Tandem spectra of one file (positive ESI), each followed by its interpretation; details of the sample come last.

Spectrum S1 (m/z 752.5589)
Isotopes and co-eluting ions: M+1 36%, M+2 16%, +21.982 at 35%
52.9840 (14), 53.8935 (10), 55.0551 (32, C4H7+), 57.0708 (56, C4H9+), 69.0709 (85, C5H9+), 71.0865 (31, C5H11+), 76.8795 (14), 81.0708 (28, C6H9+), 83.0866 (100, C6H11+), 85.1019 (19, C6H13+), 95.0862 (33, C7H11+), 97.1020 (86, C7H13+), 106.8993 (12), 109.1021 (27, C8H13+), 111.1173 (46, C8H15+), 123.1175 (19, C9H15+), 193.8390 (15), 468.9716 (15)
Tentative composition C43H79NO7P+. Confidence 0.77. Elutes at 35.1 min. CE 30.

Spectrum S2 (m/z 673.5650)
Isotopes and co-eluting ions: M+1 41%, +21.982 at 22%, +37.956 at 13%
67.0552 (14, C5H7+), 69.0703 (19, C5H9+), 71.0864 (11, C5H11+), 79.0550 (14, C6H7+), 81.0706 (15, C6H9+), 93.0704 (11, C7H9+), 95.0869 (12), 107.0865 (13, C8H11+), 109.1018 (12, C8H13+), 121.1019 (12, C9H13+), 126.8393 (10), 135.1177 (14, C10H15+), 208.2066 (98, C14H26N+), 209.2096 (19), 236.2381 (20, C16H30N+), 364.3591 (19, C24H46NO+), 365.3620 (18), 530.5286 (88), 531.5333 (100), 532.5362 (21), 548.5416 (36, C36H70NO2+), 549.5423 (36)
C38H78N2O5P+; most likely C38H77N2O5P as [M+H]+. No structure assigned. A better scan would help confirm this. Confidence 0.78. Elutes at 35.1 min. CE 30.
Structure candidates for C38H77N2O5P [M+H]+, most likely first: CCCCCCCCCCCC=CC(O)C(COP(=O)(O)CCN)NC(=O)CCCCCCCCCCCCCCCCCCC (in silico) (11%); something else (89%)

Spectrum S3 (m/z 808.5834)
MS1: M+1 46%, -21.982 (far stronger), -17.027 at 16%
67.0551 (3), 69.0706 (3), 71.0737 (3), 81.0707 (4), 83.0865 (3), 86.0974 (24, C5H12N+), 95.0860 (4), 97.1018 (4), 109.1022 (3), 121.1019 (4), 135.1171 (2), 146.9822 (100, C2H5NaO4P+), 184.0736 (3), 265.2534 (3), 467.2528 (5), 603.5356 (11), 604.5398 (6), 625.5181 (29), 626.5232 (11), 749.5121 (7, C41H75NaO8P+ loss of C3H9N), 750.5128 (3), 808.5853 (3, C44H84NNaO8P+ (precursor))
C44H84NNaO8P+; most likely C44H84NO8P as [M+Na]+. No structure assigned. Confidence 0.82. Elutes at 35.2 min. CE 30.

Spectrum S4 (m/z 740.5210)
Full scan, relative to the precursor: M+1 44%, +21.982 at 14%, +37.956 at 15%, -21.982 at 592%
57.0708 (4, C4H9+), 67.0551 (3), 69.0706 (5, C5H9+), 71.0863 (3), 81.0707 (5, C6H9+), 83.0864 (3), 85.1018 (3), 95.0860 (7, C7H11+), 97.1018 (4), 109.1019 (5, C8H13+), 120.9667 (83), 145.9982 (4, C2H6NNaO3P+), 164.0088 (100, C2H8NNaO4P+), 265.2527 (3), 415.2200 (4), 577.4358 (3), 577.5203 (35, C37H69O4+), 578.5231 (14), 599.5022 (37, C37H68NaO4+), 600.5065 (14), 697.4799 (6, C37H71NaO8P+ loss of C2H5N), 698.4769 (4)
C39H76NNaO8P+; most likely C39H76NO8P as [M+Na]+. No structure assigned. Confidence 0.90. Elutes at 35.2 min. CE 30.

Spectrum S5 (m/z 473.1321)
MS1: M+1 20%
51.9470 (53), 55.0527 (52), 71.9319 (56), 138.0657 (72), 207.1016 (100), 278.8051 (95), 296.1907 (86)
Ion formula C21H26KN2O8+; adduct and structure open. Another ion of the same compound would help confirm this. Elutes at 35.2 min. CE 30.

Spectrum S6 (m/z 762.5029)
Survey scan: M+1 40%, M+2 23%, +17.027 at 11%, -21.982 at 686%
86.0971 (6, C5H12N+), 125.0003 (3), 167.9805 (9), 184.0739 (100), 185.0775 (17), 185.9909 (5), 186.0790 (5), 327.2299 (2), 415.2229 (6, C19H37NaO6P+), 441.2401 (4), 480.2479 (3), 506.2606 (3), 762.5027 (17, C41H74NNaO8P+ (precursor))
Tentative composition C41H74NNaO8P+. Confidence 0.78. Elutes at 35.2 min. CE 30.

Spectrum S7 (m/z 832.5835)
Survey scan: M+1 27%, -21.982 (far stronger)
86.0974 (51, C5H12N+), 91.0582 (32), 146.9819 (100, C2H5NaO4P+), 284.3260 (29), 649.5161 (72), 739.6130 (34, C45H82NNaO5+•), 818.0843 (34)
Probably PC 38:4, C46H84NO8P, as [M+Na]+. Another ion of the same compound would help confirm this. Confidence 0.90. Elutes at 35.2 min. CE 30.

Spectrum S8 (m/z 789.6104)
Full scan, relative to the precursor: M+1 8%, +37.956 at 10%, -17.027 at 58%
57.0708 (3), 60.0817 (2), 69.0707 (3), 71.0863 (3), 81.0706 (4), 83.0861 (3), 86.0975 (6, C5H12N+), 95.0862 (6, C7H11+), 97.1017 (3), 109.1017 (3), 125.0005 (4), 184.0738 (100, C5H15NO4P+), 185.0774 (29), 186.0782 (14), 605.5523 (15, C39H73O4+)
Tentatively the lipid PE 38:2 (C43H82NO8P, [M+NH4]+). Another ion of the same compound would help confirm this. Confidence 0.50. Elutes at 35.3 min. CE 30.

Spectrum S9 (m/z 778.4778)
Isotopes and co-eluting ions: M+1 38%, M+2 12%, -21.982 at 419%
56.9472 (7), 66.9801 (7, CNaO2+), 79.0904 (7), 146.9850 (8), 183.9542 (12), 184.0738 (100), 185.0772 (24), 186.0784 (27), 201.9649 (16), 318.2815 (9), 348.0713 (11), 479.8590 (9), 528.8937 (10), 778.4770 (61, C39H75KNNaO8P+ (precursor))
Tentative composition C39H75KNNaO8P+. Another ion of the same compound would help confirm this. Confidence 0.75. Elutes at 35.3 min. CE 30.

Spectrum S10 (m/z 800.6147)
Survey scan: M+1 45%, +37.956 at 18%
100.1124 (19, C6H14N+), 184.0738 (25, C5H15NO4P+), 198.0896 (100, C6H17NO4P+), 363.3273 (5, C24H43O2+), 393.2289 (5)
[M]+ of C45H87NO8P; a weak lead is CCCCCCCCC=CCCCCCCCC(=O)OCC(COP(=O)(OC)OCC[N+](C)(C)C)OC(=O)CCCCCCCC=CCCCCCCCC or something close to it. Class: Glycerophospholipids. Confidence 0.53. Elutes at 35.3 min. CE 30.
Structure candidates for C45H87NO8P [M]+, most likely first: CCCCCCCCC=CCCCCCCCC(=O)OCC(COP(=O)(OC)OCC[N+](C)(C)C)OC(=O)CCCCCCCC=CCCCCCCCC (53%); something else (47%)

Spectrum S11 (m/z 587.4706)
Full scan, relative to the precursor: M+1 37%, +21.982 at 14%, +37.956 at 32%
57.0708 (29, C4H9+), 69.0709 (6, C5H9+), 71.0864 (35, C5H11+), 73.0292 (20, C3H5O2+), 77.0065 (7, C2H5OS+), 83.0863 (5, C6H11+), 85.1022 (19, C6H13+), 97.1020 (7, C7H13+), 105.0013 (100, C3H5O2S+), 106.0047 (2), 111.1176 (4, C8H15+), 123.0115 (5, C3H7O3S+), 129.0376 (2), 147.0478 (10, C6H11O2S+), 165.0588 (5, C6H13O3S+)
Tentative composition C34H67O5S+. Confidence 0.66. Elutes at 35.3 min. CE 30.
Structure candidates for C34H66O5S [M+H]+, most likely first: CCCCCCCCCCCCCCOC(=O)CC[S+]([O-])CCC(=O)OCCCCCCCCCCCCCC (in silico) (15%); something else (85%)

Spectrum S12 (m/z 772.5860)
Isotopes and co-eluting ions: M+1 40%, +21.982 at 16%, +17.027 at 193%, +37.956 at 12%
67.0551 (23, C5H7+), 69.0709 (61, C5H9+), 72.0815 (97, C4H10N+), 81.0709 (25, C6H9+), 83.0866 (30, C6H11+), 86.0974 (22, C5H12N+), 93.0702 (32, C7H9+), 95.0863 (33, C7H11+), 97.1020 (26, C7H13+), 109.1019 (62, C8H13+), 112.8768 (21), 121.1019 (35, C9H13+), 135.1174 (50, C10H15+), 170.0586 (89, C4H13NO4P+), 184.0737 (92, C5H15NO4P+), 193.2137 (27), 265.2535 (46, C18H33O+), 603.5340 (100), 604.5399 (56)
Ion formula C43H83NO8P+; adduct and structure open. Confidence 0.99. Elutes at 35.3 min. CE 30.

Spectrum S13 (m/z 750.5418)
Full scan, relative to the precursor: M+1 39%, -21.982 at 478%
55.0552 (18, C4H7+), 57.0708 (30, C4H9+), 67.9152 (16), 69.0707 (38, C5H9+), 76.9978 (17), 83.0863 (54, C6H11+), 93.9000 (20), 95.0862 (27, C7H11+), 97.1020 (41, C7H13+), 111.1181 (19, C8H15+), 119.9504 (17), 120.9666 (66), 139.1028 (16), 164.0092 (68), 184.0741 (100, C5H15NO4P+), 255.8495 (23), 587.5358 (33), 609.5182 (24), 707.5002 (38)
Tentative composition C43H77NO7P+. A better scan would help confirm this. Confidence 0.88. Elutes at 35.4 min. CE 30.

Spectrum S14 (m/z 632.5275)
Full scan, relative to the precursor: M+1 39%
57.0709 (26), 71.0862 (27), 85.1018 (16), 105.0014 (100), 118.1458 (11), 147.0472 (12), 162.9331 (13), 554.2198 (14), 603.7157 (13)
No confident formula. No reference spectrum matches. Elutes at 35.4 min. CE 30.

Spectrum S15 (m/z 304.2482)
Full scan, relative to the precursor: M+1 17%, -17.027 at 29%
69.0708 (29, C5H9+), 71.0499 (2), 111.1176 (100, C8H15+), 112.1209 (8), 199.1699 (7, C12H23O2+)
Likely 2,2,4-Trimethyl-1,3-pentadienol diisobutyrate, CC(C)C(=O)OCC(C)(C)C(OC(=O)C(C)C)C(C)C (C16H30O4, [M+NH4]+). Confidence 0.87. Elutes at 35.5 min. CE 30.
Structure candidates for C16H30O4 [M+NH4]+, most likely first: 2,2,4-Trimethyl-1,3-pentadienol diisobutyrate, CC(C)C(=O)OCC(C)(C)C(OC(=O)C(C)C)C(C)C (87%); (3-butanoyloxy-2,2,4-trimethylpentyl) butanoate, CCCC(=O)OCC(C)(C)C(OC(=O)CCC)C(C)C (4%); something else (9%)

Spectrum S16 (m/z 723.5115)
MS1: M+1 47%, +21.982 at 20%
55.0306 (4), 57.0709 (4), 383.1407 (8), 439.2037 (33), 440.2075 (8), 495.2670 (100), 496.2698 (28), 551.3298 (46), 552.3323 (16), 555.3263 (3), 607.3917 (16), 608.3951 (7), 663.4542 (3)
Tentative formulas, best first: C45H72O5P+ 0.39. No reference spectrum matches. Elutes at 35.5 min. CE 30.

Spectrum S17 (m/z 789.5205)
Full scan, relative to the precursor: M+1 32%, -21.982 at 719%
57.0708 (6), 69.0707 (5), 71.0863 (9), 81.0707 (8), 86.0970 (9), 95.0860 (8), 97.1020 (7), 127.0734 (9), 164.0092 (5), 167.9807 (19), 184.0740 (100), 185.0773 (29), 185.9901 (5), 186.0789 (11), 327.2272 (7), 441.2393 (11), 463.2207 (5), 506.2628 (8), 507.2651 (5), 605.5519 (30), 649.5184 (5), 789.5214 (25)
No confident formula. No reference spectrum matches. Elutes at 35.6 min. CE 30.

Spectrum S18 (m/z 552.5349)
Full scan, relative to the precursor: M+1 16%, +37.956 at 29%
222.2222 (100, C15H28N+), 223.2249 (15), 236.2379 (28, C16H30N+), 250.2531 (48, C17H32N+), 320.7180 (12)
Tentatively the lipid Cer 35:1;O2 (C35H69NO3, [M+H]+). Confidence 0.53. Elutes at 35.6 min. CE 30.

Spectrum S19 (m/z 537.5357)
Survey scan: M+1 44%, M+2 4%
149.0452 (2), 167.0562 (5), 281.2957 (21, C18H37N2+), 282.2791 (100, C18H36NO+), 283.2823 (16), 299.0619 (10), 299.3060 (21, C18H39N2O+), 300.0629 (8), 300.3109 (2), 301.0601 (3), 360.0305 (3)
C34H69N2O2+; most likely C34H68N2O2 as [M+H]+. No structure assigned. This spectrum alone may not be enough to confirm it. Confidence 0.70. Elutes at 35.6 min. CE 30.
Structure candidates for C34H68N2O2 [M+H]+, most likely first: N-[2-(hexadecanoylamino)ethyl]hexadecanamide, CCCCCCCCCCCCCCCC(=O)NCCNC(=O)CCCCCCCCCCCCCCC (48%); something else (52%)

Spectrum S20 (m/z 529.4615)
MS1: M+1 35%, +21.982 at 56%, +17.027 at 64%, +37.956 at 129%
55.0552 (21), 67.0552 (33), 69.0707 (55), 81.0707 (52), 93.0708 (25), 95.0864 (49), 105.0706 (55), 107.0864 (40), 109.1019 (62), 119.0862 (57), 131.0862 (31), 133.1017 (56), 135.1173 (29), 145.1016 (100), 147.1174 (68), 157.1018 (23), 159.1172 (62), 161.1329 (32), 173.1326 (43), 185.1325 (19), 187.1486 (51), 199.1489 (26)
Tentative formulas, best first: C35H61O3+ 0.84. Top candidate: [M+H]+ of C35H60O3. Assuming C35H61O3+: fragment formulas: 199.1489 C15H19+, 187.1486 C14H19+, 185.1325 C14H17+, 173.1326 C13H17+, 161.1329 C12H17+, 159.1172 C12H15+, 157.1018 C12H13+, 147.1174 C11H15+, 145.1016 C11H13+, 135.1173 C10H15+, 133.1017 C10H13+, 131.0862 C10H11+, 119.0862 C9H11+, 109.1019 C8H13+, 107.0864 C8H11+, 105.0706 C8H9+, 95.0864 C7H11+, 93.0708 C7H9+, 81.0707 C6H9+, 69.0707 C5H9+, 67.0552 C5H7+, 55.0552 C4H7+. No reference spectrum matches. Elutes at 35.7 min. CE 30.

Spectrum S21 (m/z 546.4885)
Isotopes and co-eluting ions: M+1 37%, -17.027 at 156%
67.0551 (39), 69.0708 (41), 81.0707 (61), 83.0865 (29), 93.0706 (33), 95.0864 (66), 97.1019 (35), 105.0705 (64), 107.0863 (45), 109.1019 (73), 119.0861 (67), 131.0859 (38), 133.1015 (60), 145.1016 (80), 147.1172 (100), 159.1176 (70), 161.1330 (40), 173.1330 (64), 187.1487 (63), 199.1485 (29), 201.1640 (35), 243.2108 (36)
Tentative formulas, best first: C35H64NO3+ 0.80. Assuming C35H64NO3+: assigned ions: 243.2108 C18H27+, 201.1640 C15H21+, 199.1485 C15H19+, 187.1487 C14H19+, 173.1330 C13H17+, 161.1330 C12H17+, 159.1176 C12H15+, 147.1172 C11H15+, 145.1016 C11H13+, 133.1015 C10H13+, 131.0859 C10H11+, 119.0861 C9H11+, 109.1019 C8H13+, 107.0863 C8H11+, 105.0705 C8H9+, 97.1019 C7H13+, 95.0864 C7H11+, 93.0706 C7H9+, 83.0865 C6H11+, 81.0707 C6H9+, 69.0708 C5H9+, 67.0551 C5H7+. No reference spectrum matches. Elutes at 35.7 min. CE 30.

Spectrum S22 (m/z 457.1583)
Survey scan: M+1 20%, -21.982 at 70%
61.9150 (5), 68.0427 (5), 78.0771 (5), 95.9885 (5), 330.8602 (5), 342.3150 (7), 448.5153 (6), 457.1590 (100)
Tentative composition C21H26N2NaO8+. Another ion of the same compound would help confirm this. Elutes at 35.8 min. CE 30.

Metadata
Species named by the depositors: Reticulitermes speratus
Mass spectrometer: Q Exactive
This injection: tissue: Soldier midgut content; organism: Reticulitermes speratus; isolate: SMC_MT552
